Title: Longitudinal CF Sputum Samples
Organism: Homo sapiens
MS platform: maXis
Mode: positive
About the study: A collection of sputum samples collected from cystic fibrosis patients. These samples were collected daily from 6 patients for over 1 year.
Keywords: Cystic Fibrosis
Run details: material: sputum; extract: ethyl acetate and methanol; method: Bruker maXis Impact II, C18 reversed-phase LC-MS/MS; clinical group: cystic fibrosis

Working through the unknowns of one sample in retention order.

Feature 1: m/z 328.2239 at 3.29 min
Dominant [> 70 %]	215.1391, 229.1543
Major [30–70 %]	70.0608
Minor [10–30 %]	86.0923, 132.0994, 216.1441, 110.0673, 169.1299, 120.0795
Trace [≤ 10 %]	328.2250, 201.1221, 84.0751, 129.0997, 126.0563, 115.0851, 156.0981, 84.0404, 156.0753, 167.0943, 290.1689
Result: [M+H]+ of C16H29N3O4; a weak lead is Ile-Pro-Val, CCC(C)C(N)C(=O)N1CCCC1C(=O)NC(C(=O)O)C(C)C or something close to it.
Chance of each structure for C16H29N3O4 [M+H]+: 0.27 Ile-Pro-Val, CCC(C)C(N)C(=O)N1CCCC1C(=O)NC(C(=O)O)C(C)C; 0.13 Leu-Pro-Val, CC(C)CC(N)C(=O)N1CCCC1C(=O)NC(C(=O)O)C(C)C; 0.60 other
Annotated peaks: 215.1391 = C10H19N2O3+; 229.1543 = C11H21N2O3+; 328.2250 = precursor

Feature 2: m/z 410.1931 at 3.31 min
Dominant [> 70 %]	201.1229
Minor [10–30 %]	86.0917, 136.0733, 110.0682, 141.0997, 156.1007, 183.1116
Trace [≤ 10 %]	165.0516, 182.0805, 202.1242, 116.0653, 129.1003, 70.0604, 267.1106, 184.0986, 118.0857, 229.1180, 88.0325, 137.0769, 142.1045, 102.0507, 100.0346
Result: [M+H]+ of C19H27N3O7; a weak lead is Leu-Asp-Tyr, CC(C)CC(N)C(=O)NC(CC(=O)O)C(=O)NC(Cc1ccc(O)cc1)C(=O)O or something close to it. A better scan would help confirm this.
Annotated peaks: 165.0516 = C4H9N2O5+; 182.0805 = C9H12NO3+; 201.1229 = C9H17N2O3+

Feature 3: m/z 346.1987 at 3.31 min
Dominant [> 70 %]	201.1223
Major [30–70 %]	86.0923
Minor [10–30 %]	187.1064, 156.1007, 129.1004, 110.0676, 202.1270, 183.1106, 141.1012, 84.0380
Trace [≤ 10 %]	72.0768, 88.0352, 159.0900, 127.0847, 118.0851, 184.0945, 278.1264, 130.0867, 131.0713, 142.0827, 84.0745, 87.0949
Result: Ion formula C15H28N3O6+; adduct and structure open. A better scan would help confirm this.

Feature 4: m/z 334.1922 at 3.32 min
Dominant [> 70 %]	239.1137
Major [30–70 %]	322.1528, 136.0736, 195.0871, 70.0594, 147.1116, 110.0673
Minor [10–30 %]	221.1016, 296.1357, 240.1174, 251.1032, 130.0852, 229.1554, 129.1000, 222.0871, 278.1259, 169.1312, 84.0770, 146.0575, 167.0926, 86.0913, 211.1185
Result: Unknown.

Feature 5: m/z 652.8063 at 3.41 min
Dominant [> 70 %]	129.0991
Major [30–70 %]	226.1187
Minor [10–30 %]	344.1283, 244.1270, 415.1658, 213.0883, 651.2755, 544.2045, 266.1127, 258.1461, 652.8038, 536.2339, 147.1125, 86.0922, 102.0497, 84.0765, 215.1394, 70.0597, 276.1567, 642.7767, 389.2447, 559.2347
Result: Small ions: 147.1125 C6H15N2O2+.

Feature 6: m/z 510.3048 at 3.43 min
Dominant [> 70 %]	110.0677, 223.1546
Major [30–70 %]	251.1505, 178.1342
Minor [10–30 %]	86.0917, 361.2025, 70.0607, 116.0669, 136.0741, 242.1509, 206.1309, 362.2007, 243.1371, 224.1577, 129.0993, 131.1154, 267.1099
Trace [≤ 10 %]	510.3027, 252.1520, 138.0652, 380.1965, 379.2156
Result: Ion formula probably C23H40N7O6+.
Annotated peaks: 178.1342 = C10H16N3+; 206.1309 = C13H18O2+•; 242.1509 = C11H20N3O3+; 267.1099 = C11H15N4O4+; 379.2156 = C22H27N4O2+; 510.3027 = precursor

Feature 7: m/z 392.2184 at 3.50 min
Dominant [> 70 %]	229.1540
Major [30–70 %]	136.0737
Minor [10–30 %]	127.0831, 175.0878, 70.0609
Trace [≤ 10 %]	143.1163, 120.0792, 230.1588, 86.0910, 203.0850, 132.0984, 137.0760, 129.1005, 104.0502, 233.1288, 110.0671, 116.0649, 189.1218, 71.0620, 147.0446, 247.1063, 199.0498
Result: [M+H]+ of C20H29N3O5; a weak lead is Tyr-Pro-Ile, CCC(C)C(NC(=O)C1CCCN1C(=O)C(N)Cc1ccc(O)cc1)C(=O)O or something close to it.
Chance of each structure for C20H29N3O5 [M+H]+: 0.10 Tyr-Pro-Ile, CCC(C)C(NC(=O)C1CCCN1C(=O)C(N)Cc1ccc(O)cc1)C(=O)O; 0.09 Tyr-Pro-Leu, CC(C)CC(NC(=O)C1CCCN1C(=O)C(N)Cc1ccc(O)cc1)C(=O)O; 0.81 other
Annotated peaks: 104.0502 = C7H6N+; 175.0878 = C10H11N2O+; 203.0850 = C16H11+; 229.1540 = C11H21N2O3+; 233.1288 = C13H17N2O2+

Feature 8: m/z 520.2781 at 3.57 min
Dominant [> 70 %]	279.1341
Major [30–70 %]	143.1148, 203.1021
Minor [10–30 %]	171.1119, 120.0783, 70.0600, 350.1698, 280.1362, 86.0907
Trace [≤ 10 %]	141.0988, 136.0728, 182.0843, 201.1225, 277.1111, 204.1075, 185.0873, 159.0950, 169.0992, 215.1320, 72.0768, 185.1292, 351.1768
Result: Likely formula C25H37N5O7 ([M+H]+, ion C25H38N5O7+).
Annotated peaks: 203.1021 = C8H15N2O4+; 279.1341 = C14H19N2O4+; 350.1698 = C17H24N3O5+

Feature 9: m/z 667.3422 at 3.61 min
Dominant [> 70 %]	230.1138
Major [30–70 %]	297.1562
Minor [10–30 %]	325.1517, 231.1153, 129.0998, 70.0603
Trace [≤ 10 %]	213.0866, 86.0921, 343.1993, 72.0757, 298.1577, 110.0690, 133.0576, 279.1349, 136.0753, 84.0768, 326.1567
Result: Ion formula probably C29H47N8O10+.
Annotated peaks: 213.0866 = C9H13N2O4+; 230.1138 = C9H16N3O4+

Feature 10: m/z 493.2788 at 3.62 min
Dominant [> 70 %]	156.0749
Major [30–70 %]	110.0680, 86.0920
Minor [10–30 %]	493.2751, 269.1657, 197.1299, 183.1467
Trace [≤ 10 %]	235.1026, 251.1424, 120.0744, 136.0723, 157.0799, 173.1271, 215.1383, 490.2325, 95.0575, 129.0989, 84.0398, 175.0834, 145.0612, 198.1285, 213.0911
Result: Ion formula probably C23H37N6O6+.
Annotated peaks: 136.0723 = C3H10N3O3+; 175.0834 = C5H11N4O3+; 197.1299 = C10H17N2O2+; 251.1424 = C18H19O+; 269.1657 = C17H21N2O+; 493.2751 = precursor

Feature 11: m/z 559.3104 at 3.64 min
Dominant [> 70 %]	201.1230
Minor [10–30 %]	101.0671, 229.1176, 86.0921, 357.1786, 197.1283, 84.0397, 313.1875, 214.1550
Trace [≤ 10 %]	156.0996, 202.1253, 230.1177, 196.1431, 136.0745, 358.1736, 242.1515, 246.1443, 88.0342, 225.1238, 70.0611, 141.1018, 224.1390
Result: Likely formula C24H42N6O9 ([M+H]+, ion C24H43N6O9+).
Chance of each structure for C24H42N6O9 [M+H]+: 0.10 CC(C)CC(NC(=O)C(N)CC(=O)O)C(=O)NC(CCC(N)=O)C(=O)NC(CC(C)C)C(=O)NC(C)C(=O)O (in silico); 0.90 other
Annotated peaks: 197.1283 = C10H17N2O2+; 201.1230 = C9H17N2O3+; 214.1550 = C10H20N3O2+; 230.1177 = C14H16NO2+; 246.1443 = C10H20N3O4+; 358.1736 = C14H24N5O6+

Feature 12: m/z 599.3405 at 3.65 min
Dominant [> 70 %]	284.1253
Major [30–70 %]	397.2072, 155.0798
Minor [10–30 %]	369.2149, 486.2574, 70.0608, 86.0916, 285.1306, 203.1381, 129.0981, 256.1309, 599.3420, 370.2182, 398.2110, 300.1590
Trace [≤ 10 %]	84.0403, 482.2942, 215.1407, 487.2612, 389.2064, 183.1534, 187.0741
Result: Ion formula probably C27H47N6O9+.
Annotated peaks: 155.0798 = C5H9N5O+•; 284.1253 = C12H18N3O5+; 300.1590 = C18H22NO3+; 369.2149 = C17H29N4O5+; 397.2072 = C18H29N4O6+; 486.2574 = C21H36N5O8+; 599.3420 = precursor

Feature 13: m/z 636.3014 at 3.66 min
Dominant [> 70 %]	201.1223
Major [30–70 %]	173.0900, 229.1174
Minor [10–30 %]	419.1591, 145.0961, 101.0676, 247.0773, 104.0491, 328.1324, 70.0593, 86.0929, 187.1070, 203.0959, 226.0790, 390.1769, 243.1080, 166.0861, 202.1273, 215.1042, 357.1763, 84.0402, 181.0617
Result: Likely formula C28H41N7O10 ([M+H]+, ion C28H42N7O10+).
Annotated peaks: 104.0491 = C7H6N+; 166.0861 = C9H12NO2+; 181.0617 = C8H9N2O3+; 215.1042 = C10H11N6+; 247.0773 = C5H15N2O9+

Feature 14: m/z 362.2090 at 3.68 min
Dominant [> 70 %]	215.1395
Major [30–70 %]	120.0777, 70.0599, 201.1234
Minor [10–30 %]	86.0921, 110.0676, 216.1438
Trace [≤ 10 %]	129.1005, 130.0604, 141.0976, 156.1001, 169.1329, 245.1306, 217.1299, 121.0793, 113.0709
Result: [M+H]+ of C19H27N3O4; a weak lead is Phe-Pro-Val, CC(C)C(NC(=O)C1CCCN1C(=O)C(N)Cc1ccccc1)C(=O)O or something close to it.
Chance of each structure for C19H27N3O4 [M+H]+: 0.62 Phe-Pro-Val, CC(C)C(NC(=O)C1CCCN1C(=O)C(N)Cc1ccccc1)C(=O)O; 0.38 other
Annotated peaks: 113.0709 = C5H9N2O+; 130.0604 = C4H8N3O2+; 169.1329 = C9H17N2O+; 201.1234 = C9H17N2O3+; 215.1395 = C10H19N2O3+

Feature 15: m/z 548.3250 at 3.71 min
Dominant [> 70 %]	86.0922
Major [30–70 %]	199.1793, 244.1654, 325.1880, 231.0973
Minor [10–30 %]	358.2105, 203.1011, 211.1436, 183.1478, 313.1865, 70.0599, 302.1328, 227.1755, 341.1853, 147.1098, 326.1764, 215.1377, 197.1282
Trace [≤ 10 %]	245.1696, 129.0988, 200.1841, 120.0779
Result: Ion formula probably C27H50NO8S+. This spectrum alone may not be enough to confirm it. Some main peaks are unassigned, so the spectrum may be mixed.

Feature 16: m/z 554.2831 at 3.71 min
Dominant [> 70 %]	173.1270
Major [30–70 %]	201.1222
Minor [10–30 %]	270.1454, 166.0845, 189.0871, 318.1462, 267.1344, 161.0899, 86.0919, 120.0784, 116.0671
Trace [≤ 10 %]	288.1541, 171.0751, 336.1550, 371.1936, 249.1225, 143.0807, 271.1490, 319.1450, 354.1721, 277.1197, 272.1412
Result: Likely formula C25H39N5O9 ([M+H]+, ion C25H40N5O9+).
Chance of each structure for C25H39N5O9 [M+H]+: 0.07 CC(C)CC(NC(=O)C(N)CO)C(=O)NC(CO)C(=O)NC(C(=O)NC(Cc1ccccc1)C(=O)O)C(C)O (in silico); 0.04 CCC(C)C(NC(=O)C(N)CO)C(=O)NC(CO)C(=O)NC(C(=O)NC(Cc1ccccc1)C(=O)O)C(C)O (in silico); 0.89 other
Annotated peaks: 189.0871 = C7H13N2O4+; 267.1344 = C13H19N2O4+; 270.1454 = C12H20N3O4+; 277.1197 = C14H17N2O4+; 288.1541 = C12H22N3O5+; 318.1462 = C16H20N3O4+; 319.1450 = C8H23N4O9+; 336.1550 = C16H22N3O5+; 371.1936 = C16H27N4O6+

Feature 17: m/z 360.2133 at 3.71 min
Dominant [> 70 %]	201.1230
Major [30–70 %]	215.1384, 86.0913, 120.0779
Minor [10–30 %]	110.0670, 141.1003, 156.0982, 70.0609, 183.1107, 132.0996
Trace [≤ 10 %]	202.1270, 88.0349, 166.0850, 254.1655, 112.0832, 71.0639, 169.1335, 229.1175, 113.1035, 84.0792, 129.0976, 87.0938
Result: Likely formula C16H29N3O6 ([M+H]+, ion C16H30N3O6+). A better scan would help confirm this.
Annotated peaks: 169.1335 = C9H17N2O+; 201.1230 = C9H17N2O3+; 215.1384 = C10H19N2O3+; 229.1175 = C10H17N2O4+

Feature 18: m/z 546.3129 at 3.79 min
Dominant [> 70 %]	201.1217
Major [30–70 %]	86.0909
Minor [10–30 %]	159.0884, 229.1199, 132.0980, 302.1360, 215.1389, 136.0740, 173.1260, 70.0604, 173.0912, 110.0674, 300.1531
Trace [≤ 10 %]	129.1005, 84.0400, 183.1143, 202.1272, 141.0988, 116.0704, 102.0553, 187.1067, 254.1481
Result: Small ions: 116.0704 C5H10NO2+, 102.0553 C4H8NO2+.

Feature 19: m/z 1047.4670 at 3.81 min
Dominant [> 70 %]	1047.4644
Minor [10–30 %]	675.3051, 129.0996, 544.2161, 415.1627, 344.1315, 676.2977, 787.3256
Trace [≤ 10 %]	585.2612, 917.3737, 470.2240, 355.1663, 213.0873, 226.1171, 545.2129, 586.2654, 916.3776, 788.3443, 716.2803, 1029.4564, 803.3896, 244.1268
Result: Precursor loses H2O to 1029.4564.

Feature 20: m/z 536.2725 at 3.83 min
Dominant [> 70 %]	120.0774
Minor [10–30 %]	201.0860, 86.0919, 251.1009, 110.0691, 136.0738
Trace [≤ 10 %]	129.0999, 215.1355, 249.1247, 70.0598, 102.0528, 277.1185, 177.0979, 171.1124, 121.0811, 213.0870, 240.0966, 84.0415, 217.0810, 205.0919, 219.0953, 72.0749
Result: Likely formula C25H37N5O8 ([M+H]+, ion C25H38N5O8+).
Annotated peaks: 171.1124 = C8H15N2O2+; 177.0979 = C5H13N4O3+; 201.0860 = C6H11N5O3+•; 213.0870 = C9H13N2O4+; 249.1247 = C13H17N2O3+; 277.1185 = C14H17N2O4+

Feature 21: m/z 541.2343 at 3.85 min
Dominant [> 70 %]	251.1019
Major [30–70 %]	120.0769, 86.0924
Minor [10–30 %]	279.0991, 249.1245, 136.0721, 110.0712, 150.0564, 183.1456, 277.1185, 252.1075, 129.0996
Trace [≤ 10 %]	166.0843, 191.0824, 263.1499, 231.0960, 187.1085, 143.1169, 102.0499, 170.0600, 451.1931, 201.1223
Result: Likely formula C24H36N4O8S ([M+H]+, ion C24H37N4O8S+). Likely class: Polypeptides.
Chance of each structure for C24H36N4O8S [M+H]+: 0.10 CSCCC(NC(=O)C(CC(C)C)NC(=O)C(Cc1ccc(O)cc1)NC(=O)C(N)CC(=O)O)C(=O)O (in silico); 0.08 CCC(C)C(NC(=O)C(Cc1ccc(O)cc1)NC(=O)C(N)CC(=O)O)C(=O)NC(CCSC)C(=O)O (in silico); 0.82 other
Annotated peaks: 110.0712 = C5H8N3+; 136.0721 = C3H10N3O3+; 187.1085 = C8H15N2O3+; 191.0824 = C10H11N2O2+; 231.0960 = C13H15N2S+; 249.1245 = C13H17N2O3+; 251.1019 = C12H15N2O4+; 277.1185 = C14H17N2O4+; 279.0991 = C13H15N2O5+

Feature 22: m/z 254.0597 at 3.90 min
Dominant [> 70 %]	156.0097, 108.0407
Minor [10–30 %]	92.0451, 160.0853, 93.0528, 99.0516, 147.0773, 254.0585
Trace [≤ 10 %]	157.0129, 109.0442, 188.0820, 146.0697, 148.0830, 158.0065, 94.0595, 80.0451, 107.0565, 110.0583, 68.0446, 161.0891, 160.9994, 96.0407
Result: Likely formula C10H11N3O3S ([M+H]+, ion C10H12N3O3S+).
